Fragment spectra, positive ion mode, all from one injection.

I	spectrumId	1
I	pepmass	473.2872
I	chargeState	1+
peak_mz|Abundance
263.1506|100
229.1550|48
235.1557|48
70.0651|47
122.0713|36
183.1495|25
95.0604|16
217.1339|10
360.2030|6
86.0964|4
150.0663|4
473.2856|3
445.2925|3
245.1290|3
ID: Ranked ion formulas (unconfirmed): C24H37N6O4+ 0.09. Fragments with one fitting formula: 122.0713 C6H8N3+, 95.0604 C5H7N2+, 70.0651 C4H8N+. It comes off at 5.1 min.

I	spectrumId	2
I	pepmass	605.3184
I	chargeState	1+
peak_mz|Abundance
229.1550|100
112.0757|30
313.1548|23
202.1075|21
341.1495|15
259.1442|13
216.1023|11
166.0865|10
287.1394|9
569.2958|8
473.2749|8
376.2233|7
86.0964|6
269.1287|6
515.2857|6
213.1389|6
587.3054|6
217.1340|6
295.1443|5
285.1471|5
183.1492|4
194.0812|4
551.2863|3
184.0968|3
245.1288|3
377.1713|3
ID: Ranked ion formulas (unconfirmed): C30H45N4O9+ 0.24. Fragments with one fitting formula: 166.0865 C9H12NO2+, 112.0757 C6H10NO+, 86.0964 C5H12N+. It comes off at 5.1 min.

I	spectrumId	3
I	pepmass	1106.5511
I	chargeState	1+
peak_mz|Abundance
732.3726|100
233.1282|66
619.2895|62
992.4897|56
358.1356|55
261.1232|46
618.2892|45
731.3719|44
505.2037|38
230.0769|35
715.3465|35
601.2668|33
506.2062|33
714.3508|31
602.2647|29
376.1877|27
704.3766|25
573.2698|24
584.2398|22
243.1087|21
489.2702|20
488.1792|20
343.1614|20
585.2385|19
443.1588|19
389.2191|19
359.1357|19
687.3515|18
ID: C53H76N11O15+; most likely C53H75N11O15 as [M+H]+. No structure assigned. A better scan would help confirm this. Estimated probability 0.78. It comes off at 5.0 min.

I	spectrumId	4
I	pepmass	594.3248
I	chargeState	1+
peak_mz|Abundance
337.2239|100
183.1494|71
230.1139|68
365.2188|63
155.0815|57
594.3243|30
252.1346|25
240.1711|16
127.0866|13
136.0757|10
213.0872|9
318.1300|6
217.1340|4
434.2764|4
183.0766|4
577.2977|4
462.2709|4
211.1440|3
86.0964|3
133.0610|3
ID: Fragment formulas: 365.2188 C18H29N4O4+, 337.2239 C17H29N4O3+, 252.1346 C12H18N3O3+, 240.1711 C12H22N3O2+, 183.1494 C10H19N2O+, 155.0815 C7H11N2O2+. [M+H]+ of C27H43N7O8; a weak lead is CCC(C)C(NC(=O)C1CCCN1C(=O)CNC(=O)C1CCCN1)C(=O)N1CCCC1C(=O)NC(CC(N)=O)C(=O)O or something close to it. Estimated probability 0.52. It comes off at 5.0 min.
Candidates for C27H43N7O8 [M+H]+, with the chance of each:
0.40 CCC(C)C(NC(=O)C1CCCN1C(=O)CNC(=O)C1CCCN1)C(=O)N1CCCC1C(=O)NC(CC(N)=O)C(=O)O
0.04 CC(C)CC(NC(=O)C1CCCN1C(=O)CNC(=O)C1CCCN1)C(=O)N1CCCC1C(=O)NC(CC(N)=O)C(=O)O (in silico)
0.56 something else

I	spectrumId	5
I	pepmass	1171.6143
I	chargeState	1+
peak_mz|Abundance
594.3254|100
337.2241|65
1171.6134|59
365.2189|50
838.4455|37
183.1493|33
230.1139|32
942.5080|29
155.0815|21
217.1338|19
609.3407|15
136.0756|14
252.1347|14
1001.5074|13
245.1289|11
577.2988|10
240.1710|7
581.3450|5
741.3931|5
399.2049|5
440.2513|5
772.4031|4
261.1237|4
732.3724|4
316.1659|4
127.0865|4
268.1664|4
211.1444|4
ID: Fragments with one fitting formula: 155.0815 C7H11N2O2+, 136.0756 C8H10NO+. It comes off at 5.0 min.

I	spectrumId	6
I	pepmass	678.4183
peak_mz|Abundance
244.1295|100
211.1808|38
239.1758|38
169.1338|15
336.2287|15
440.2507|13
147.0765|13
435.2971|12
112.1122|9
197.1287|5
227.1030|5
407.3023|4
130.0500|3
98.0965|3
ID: Assigned ions: 239.1758 C13H23N2O2+, 211.1808 C12H23N2O+. Tentative composition C33H56N7O8+. Estimated probability 0.56. It comes off at 5.1 min.

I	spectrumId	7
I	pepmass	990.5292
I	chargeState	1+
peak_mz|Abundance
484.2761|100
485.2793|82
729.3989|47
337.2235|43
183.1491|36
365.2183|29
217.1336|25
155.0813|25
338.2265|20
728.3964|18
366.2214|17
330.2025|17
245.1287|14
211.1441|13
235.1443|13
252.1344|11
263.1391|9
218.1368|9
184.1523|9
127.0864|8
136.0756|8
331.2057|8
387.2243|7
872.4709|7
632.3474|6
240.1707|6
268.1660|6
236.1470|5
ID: C50H72N9O12+; most likely C50H71N9O12 as [M+H]+. No structure assigned. A better scan would help confirm this. Estimated probability 0.73. It comes off at 5.1 min.

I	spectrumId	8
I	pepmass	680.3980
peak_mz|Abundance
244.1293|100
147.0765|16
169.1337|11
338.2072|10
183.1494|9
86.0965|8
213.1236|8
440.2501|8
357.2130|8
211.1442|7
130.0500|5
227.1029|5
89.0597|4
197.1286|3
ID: C32H54N7O9+; most likely C32H53N7O9 as [M+H]+. No structure assigned. A better scan would help confirm this. Estimated probability 0.77. It comes off at 5.1 min.

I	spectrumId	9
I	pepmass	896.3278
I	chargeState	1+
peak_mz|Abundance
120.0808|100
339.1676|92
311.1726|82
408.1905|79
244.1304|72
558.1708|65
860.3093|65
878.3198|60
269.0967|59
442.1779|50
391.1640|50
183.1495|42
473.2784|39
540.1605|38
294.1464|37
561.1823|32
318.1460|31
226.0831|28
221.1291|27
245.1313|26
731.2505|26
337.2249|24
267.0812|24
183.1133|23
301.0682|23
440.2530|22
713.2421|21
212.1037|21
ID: Fragments with one fitting formula: 120.0808 C8H10N+. It comes off at 5.1 min.

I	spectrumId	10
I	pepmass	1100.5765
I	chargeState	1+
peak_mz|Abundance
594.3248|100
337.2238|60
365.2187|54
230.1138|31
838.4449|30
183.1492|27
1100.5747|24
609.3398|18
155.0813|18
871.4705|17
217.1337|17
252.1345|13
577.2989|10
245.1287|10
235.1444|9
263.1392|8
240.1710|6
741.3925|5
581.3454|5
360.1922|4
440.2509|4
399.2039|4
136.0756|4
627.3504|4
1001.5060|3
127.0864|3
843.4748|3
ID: Fragment formulas: 337.2238 C17H29N4O3+, 252.1345 C12H18N3O3+, 230.1138 C9H16N3O4+, 217.1337 C13H17N2O+, 183.1492 C10H19N2O+, 155.0813 C7H11N2O2+. The ion is C55H78N11O13+. Likely class: Carboxylic acids and derivatives. Estimated probability 0.98. It comes off at 5.0 min.

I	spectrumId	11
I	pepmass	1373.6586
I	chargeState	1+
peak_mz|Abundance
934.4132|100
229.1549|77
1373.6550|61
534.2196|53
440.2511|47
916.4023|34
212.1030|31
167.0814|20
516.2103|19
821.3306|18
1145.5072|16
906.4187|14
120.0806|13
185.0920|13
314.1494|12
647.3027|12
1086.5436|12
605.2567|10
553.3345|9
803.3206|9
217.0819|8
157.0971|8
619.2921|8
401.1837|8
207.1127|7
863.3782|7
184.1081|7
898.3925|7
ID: Fragments with one fitting formula: 167.0814 C8H11N2O2+, 157.0971 C7H13N2O2+, 120.0806 C8H10N+. It comes off at 5.0 min.

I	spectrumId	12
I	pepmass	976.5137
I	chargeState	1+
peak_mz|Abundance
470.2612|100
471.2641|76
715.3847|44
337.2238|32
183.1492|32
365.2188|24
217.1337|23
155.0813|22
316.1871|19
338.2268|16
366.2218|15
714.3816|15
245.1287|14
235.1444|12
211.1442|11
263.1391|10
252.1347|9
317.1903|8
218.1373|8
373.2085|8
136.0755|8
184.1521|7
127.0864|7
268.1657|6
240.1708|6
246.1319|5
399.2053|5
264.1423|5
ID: C49H70N9O12+; most likely C49H69N9O12 as [M+H]+. No structure assigned. A better scan would help confirm this. Estimated probability 0.75. It comes off at 5.0 min.

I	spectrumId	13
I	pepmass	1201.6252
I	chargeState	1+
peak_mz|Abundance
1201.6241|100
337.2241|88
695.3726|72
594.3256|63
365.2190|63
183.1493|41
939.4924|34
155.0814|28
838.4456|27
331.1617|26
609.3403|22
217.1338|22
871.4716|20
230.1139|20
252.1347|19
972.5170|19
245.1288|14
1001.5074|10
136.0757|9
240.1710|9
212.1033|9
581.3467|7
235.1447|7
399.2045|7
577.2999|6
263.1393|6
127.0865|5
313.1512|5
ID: Peaks explained: 337.2241 C17H29N4O3+, 183.1493 C10H19N2O+, 155.0814 C7H11N2O2+. [M+H]+ of C59H84N12O15; a weak lead is CCC(C)C(NC(=O)C1CCCN1C(=O)CNC(=O)C1CCCN1C(=O)C(Cc1ccccc1)NC(=O)C1CCCN1C(=O)C(N)Cc1ccc(O)cc1)C(=O)N1CCCC1C(=O)NC(CC(N)=O)C(=O)NC(CO)C(=O)NC(CC(C)C)C(=O)O or something close to it. Estimated probability 0.50. It comes off at 5.0 min.

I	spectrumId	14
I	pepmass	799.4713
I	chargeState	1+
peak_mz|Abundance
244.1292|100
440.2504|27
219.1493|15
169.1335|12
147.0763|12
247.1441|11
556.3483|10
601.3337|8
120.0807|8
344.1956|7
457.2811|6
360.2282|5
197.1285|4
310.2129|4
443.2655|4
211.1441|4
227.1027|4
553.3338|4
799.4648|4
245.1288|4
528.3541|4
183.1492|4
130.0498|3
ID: Tentative composition C40H63N8O9+. This ion alone may not settle the call. Estimated probability 0.69. It comes off at 5.1 min.

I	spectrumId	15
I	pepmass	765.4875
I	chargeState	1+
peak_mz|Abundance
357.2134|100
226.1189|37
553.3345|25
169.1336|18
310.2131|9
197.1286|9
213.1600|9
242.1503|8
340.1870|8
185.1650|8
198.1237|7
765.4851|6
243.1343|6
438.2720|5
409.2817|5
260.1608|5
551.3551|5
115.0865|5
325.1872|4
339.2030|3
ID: Main product ions: 553.3345 C26H45N6O7+, 226.1189 C10H16N3O3+, 169.1336 C9H17N2O+. C37H65N8O9+; most likely C37H64N8O9 as [M+H]+. No structure assigned. Estimated probability 0.78. It comes off at 5.1 min.

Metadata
Organism or sample type: Escherichia coli
MS platform: Orbitrap ID-X
Study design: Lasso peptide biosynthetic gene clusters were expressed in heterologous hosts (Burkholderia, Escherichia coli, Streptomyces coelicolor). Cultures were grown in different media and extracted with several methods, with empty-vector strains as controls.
This injection: method: Orbitrap ID-X LC-MS/MS; medium: LB; extract: XAD resin
Project: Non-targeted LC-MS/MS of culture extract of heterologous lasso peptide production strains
